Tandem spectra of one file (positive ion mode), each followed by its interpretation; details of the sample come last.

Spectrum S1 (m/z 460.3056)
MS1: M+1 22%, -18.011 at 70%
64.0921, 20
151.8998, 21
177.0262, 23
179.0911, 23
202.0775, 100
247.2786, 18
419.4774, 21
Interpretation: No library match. Formula candidates: C27H42NO5+ (39% of fragment height). Elutes at 11.2 min. Collision energy 23.

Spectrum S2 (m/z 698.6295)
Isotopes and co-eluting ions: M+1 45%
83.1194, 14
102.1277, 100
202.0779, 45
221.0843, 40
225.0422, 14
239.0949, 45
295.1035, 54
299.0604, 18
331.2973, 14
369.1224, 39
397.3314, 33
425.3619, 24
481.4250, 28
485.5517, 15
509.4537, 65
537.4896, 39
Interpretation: Ion formula C42H84NO6+; adduct and structure open. Elutes at 11.3 min. Collision energy 23.

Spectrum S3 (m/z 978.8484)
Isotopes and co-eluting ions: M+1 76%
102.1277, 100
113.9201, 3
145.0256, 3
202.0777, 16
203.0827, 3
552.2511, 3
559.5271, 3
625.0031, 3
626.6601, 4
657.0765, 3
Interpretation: Best ion formula, uncertain: C63H112NO6+. Estimated probability 0.54. Elutes at 11.3 min. Collision energy 23.
Annotated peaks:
  102.1277 = C6H16N+
  202.0777 = C16H10+•

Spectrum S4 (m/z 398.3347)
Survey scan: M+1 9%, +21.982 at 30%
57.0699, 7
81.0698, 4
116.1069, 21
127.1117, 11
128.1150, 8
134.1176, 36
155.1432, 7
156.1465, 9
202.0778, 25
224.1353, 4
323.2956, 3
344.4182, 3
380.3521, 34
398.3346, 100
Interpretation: Ion formula C24H45O4+; adduct and structure open. The selected precursor is its M+1 isotope peak. Elutes at 11.2 min. Collision energy 23.

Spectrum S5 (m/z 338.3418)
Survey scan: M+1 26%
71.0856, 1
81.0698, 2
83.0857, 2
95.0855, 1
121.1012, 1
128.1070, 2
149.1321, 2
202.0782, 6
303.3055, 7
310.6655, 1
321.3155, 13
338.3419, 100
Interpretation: Tentatively the lipid FA 22:1 amide (C22H43NO, [M+H]+). Estimated probability 0.52. Elutes at 11.3 min. Collision energy 23.
Annotated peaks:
  71.0856 = C5H11+
  81.0698 = C6H9+
  83.0857 = C6H11+
  95.0855 = C7H11+
  121.1012 = C9H13+
  128.1070 = C7H14NO+
  149.1321 = C11H17+
  321.3155 = C22H41O+
  338.3419 = precursor

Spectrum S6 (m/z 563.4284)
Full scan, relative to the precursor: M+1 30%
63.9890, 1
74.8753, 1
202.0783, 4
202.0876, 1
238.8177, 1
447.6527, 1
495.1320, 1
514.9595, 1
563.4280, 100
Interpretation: Ion formula C32H60NaO6+; adduct and structure open. This ion alone may not settle the call. Elutes at 11.3 min. Collision energy 23.

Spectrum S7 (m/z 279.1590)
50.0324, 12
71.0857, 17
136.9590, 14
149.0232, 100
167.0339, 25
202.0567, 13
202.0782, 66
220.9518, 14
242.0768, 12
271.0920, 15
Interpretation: Ion C16H23O4+, likely [M+H]+ of C16H22O4; structure open. The spectrum may be mixed. Elutes at 11.2 min. Collision energy 23.

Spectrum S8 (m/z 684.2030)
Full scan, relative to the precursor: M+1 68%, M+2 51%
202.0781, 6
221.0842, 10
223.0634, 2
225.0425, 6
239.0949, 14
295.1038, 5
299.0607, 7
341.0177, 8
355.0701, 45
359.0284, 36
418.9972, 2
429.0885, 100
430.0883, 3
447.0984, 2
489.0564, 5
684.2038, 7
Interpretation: Reads as siloxane background ion. Estimated probability 0.95. Elutes at 11.2 min. Collision energy 23.

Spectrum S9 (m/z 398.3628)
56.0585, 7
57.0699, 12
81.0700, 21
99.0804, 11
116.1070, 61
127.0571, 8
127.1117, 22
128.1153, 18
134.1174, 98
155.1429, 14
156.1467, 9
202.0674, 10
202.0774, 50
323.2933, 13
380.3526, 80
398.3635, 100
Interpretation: Tentatively the lipid FA 18:1 amide of diisopropanolamine (C24H47NO3, [M+H]+). Estimated probability 0.58. The spectrum may be mixed. Elutes at 11.3 min. Collision energy 23.
Annotated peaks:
  57.0699 = C4H9+
  81.0700 = C6H9+
  99.0804 = C6H11O+
  116.1070 = C6H14NO+
  127.1117 = C8H15O+
  134.1174 = C6H16NO2+
  155.1429 = C10H19O+
  323.2933 = C21H39O2+
  380.3526 = C24H46NO2+
  398.3635 = precursor

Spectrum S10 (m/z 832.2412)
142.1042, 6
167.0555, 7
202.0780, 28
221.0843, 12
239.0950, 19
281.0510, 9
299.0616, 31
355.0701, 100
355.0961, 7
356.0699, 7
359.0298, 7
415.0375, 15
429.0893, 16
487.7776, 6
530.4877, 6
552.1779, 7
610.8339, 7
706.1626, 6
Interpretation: Reads as siloxane background ion. Estimated probability 0.95. Elutes at 11.2 min. Collision energy 23.

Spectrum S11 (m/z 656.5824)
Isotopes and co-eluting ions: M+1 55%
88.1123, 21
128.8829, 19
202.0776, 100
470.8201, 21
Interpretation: Best ion formula, uncertain: C39H78NO6+. Elutes at 11.3 min. Collision energy 23.

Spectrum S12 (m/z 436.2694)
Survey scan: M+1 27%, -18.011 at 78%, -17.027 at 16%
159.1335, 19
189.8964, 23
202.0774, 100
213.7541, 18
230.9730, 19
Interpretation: Best ion formula, uncertain: C24H38NO6+. Estimated probability 0.64. Elutes at 11.3 min. Collision energy 23.
Annotated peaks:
  202.0774 = C16H10+•

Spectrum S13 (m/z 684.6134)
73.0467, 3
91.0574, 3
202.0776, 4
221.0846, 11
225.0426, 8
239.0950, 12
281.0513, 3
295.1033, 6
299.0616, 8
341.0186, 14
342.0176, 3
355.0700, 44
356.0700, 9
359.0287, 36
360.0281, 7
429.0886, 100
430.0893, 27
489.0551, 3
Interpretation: Reads as siloxane background ion. Estimated probability 0.95. The spectrum may be mixed. Elutes at 11.2 min. Collision energy 23.

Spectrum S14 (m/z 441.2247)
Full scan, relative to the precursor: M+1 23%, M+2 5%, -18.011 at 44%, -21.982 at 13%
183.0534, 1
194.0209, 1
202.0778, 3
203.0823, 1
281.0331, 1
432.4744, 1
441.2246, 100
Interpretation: Best ion formula, uncertain: C24H34NaO6+. This ion alone may not settle the call. Estimated probability 0.73. Elutes at 11.3 min. Collision energy 23.
Annotated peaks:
  194.0209 = C9H6O5+•
  202.0778 = C16H10+•
  441.2246 = precursor

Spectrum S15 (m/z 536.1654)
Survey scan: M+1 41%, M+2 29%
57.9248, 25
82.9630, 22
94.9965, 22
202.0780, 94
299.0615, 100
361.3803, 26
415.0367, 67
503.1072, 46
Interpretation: Reads as siloxane background ion. Estimated probability 0.95. Elutes at 11.2 min. Collision energy 23.

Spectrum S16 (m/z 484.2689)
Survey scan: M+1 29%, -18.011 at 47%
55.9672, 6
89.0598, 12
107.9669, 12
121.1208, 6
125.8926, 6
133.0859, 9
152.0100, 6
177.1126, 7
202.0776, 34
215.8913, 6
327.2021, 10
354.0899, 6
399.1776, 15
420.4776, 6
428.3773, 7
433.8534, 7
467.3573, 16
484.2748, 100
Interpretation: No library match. No formula scored well. Elutes at 11.3 min. Collision energy 23.

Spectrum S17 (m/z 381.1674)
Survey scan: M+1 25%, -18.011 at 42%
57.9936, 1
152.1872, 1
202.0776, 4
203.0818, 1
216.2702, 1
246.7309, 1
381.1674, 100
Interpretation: Best ion formula, uncertain: C21H26NaO5+. A better scan would help confirm this. Elutes at 11.3 min. Collision energy 23.

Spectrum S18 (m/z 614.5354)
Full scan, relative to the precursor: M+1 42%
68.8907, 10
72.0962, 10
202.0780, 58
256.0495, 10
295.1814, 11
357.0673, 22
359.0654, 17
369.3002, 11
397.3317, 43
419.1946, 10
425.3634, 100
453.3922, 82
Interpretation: Ion C36H72NO6+, likely [M+NH4]+ of C36H68O6; structure open. Elutes at 11.2 min. Collision energy 23.

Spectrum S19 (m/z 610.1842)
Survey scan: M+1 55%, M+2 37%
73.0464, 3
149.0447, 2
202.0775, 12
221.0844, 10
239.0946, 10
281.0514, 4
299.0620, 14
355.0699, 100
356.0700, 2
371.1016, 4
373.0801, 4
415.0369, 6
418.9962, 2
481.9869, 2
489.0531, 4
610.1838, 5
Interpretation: Reads as siloxane background ion. Estimated probability 0.95. Elutes at 11.2 min. Collision energy 23.

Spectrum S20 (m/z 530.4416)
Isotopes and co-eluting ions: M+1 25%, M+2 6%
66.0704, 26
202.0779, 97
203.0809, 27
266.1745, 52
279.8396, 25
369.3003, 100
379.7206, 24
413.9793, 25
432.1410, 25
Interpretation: Best ion formula, uncertain: C30H60NO6+. A better scan would help confirm this. Elutes at 11.2 min. Collision energy 23.

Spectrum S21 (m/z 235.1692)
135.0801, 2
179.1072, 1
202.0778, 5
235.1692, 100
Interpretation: Best ion formula, uncertain: C15H23O2+. Elutes at 11.2 min. Collision energy 23.

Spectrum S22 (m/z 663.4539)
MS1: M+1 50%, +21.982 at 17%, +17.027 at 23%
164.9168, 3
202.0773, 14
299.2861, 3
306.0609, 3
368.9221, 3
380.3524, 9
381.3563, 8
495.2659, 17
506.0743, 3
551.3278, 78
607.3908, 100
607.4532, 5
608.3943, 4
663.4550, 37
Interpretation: [M+H]+ of C42H63O4P, probably Tris(2,4-di-tert-butylphenyl)phosphate, CC(C)(C)c1ccc(OP(=O)(Oc2ccc(C(C)(C)C)cc2C(C)(C)C)Oc2ccc(C(C)(C)C)cc2C(C)(C)C)c(C(C)(C)C)c1. Likely class: Organic phosphoric acids and derivatives. Estimated probability 0.77. Elutes at 11.3 min. Collision energy 23.
Annotated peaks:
  202.0773 = C16H10+•
  495.2659 = C30H40O4P+
  551.3278 = C34H48O4P+
  607.3908 = C38H56O4P+
  663.4550 = precursor
Structure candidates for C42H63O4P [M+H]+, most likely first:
  Tris(2,4-di-tert-butylphenyl)phosphate, CC(C)(C)c1ccc(OP(=O)(Oc2ccc(C(C)(C)C)cc2C(C)(C)C)Oc2ccc(C(C)(C)C)cc2C(C)(C)C)c(C(C)(C)C)c1, p=0.77
  not listed, p=0.23

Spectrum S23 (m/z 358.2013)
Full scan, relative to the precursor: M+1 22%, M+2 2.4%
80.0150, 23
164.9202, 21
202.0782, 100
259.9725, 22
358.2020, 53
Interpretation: Best ion formula, uncertain: C21H28NO4+. A better scan would help confirm this. Elutes at 11.2 min. Collision energy 23.

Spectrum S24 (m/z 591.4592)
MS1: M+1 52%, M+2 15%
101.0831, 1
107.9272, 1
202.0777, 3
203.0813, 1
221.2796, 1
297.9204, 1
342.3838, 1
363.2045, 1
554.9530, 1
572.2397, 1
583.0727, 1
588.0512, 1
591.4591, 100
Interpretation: Ion formula C34H64NaO6+; adduct and structure open. This ion alone may not settle the call. Elutes at 11.3 min. Collision energy 23.

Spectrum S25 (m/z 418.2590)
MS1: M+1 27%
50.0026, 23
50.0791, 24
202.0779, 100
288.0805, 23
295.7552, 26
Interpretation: Best ion formula, uncertain: C24H36NO5+. Estimated probability 0.60. Elutes at 11.3 min. Collision energy 23.
Annotated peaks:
  50.0026 = C3N+
  202.0779 = C16H10+•
Structure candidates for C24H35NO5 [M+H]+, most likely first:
  Decoquinate, CCCCCCCCCCOc1cc2c(O)c(C(=O)OCC)cnc2cc1OCC, p=0.34
  not listed, p=0.66

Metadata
Sample origin: Homo sapiens
Acquired on: Thermo Orbitrap Exploris 240
Sample: material: cultured fibroblast cells; time: 48 hours post infection; treatment: HCMV infection (TB40/E-GFP); strain: HFF-hTERT fibroblasts; chromatography: Reversed phase; Phenomenex Kinetex C18 (100 x 2.1mm,2.6um)
Study: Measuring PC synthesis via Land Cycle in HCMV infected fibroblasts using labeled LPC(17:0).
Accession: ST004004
